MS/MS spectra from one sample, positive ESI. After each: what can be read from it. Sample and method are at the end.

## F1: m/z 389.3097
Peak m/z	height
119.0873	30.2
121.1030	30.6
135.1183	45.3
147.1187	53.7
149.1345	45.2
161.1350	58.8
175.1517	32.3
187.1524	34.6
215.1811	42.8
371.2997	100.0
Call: Ion formula C25H41O3+; adduct and structure open. This scan alone may not settle the call. Some main peaks are unassigned, so the spectrum may be mixed. Elutes at 7.3 min.

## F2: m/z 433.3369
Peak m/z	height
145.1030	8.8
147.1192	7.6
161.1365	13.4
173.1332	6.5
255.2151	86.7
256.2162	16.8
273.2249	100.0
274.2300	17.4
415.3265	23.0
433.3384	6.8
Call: Losses from the precursor: H2O to 415.3265. By mass alone: 173.1332 C13H17+, 145.1030 C11H13+. Candidate ion formulas, none certain: C24H49O4S+, score 0.41. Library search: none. Elutes at 7.4 min.

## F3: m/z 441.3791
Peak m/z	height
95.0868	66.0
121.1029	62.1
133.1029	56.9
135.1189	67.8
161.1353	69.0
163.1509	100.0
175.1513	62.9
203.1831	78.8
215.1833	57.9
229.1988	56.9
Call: By mass alone: 133.1029 C10H13+, 121.1029 C9H13+, 95.0868 C7H11+. Formula: undetermined. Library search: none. Elutes at 7.5 min.

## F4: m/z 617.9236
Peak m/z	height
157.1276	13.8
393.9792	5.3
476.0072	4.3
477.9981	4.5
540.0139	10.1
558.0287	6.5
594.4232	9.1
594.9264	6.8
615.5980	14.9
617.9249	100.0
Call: Formula: undetermined. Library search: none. Elutes at 8.9 min.

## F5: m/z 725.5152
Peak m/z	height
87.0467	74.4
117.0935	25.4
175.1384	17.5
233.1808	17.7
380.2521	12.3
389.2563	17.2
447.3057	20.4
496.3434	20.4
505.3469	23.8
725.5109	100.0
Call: Formula: undetermined. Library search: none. Elutes at 8.9 min.

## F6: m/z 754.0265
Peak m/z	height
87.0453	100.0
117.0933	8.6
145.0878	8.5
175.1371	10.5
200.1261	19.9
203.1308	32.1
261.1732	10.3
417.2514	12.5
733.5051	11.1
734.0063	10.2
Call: By mass alone: 87.0453 C4H7O2+. Formula: undetermined. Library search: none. Elutes at 9.0 min.

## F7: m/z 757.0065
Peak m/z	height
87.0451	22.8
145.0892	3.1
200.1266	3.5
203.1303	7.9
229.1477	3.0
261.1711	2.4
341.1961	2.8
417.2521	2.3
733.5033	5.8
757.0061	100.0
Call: By mass alone: 87.0451 C4H7O2+. Formula: undetermined. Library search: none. Elutes at 9.0 min.

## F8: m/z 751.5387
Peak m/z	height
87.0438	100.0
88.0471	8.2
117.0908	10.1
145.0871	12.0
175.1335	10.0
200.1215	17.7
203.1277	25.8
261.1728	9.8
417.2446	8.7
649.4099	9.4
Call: By mass alone: 145.0871 C7H13O3+, 87.0438 C4H7O2+. Formula: undetermined. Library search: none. Elutes at 9.1 min.

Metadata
Species: Mus musculus
Instrument: maXis
Preparation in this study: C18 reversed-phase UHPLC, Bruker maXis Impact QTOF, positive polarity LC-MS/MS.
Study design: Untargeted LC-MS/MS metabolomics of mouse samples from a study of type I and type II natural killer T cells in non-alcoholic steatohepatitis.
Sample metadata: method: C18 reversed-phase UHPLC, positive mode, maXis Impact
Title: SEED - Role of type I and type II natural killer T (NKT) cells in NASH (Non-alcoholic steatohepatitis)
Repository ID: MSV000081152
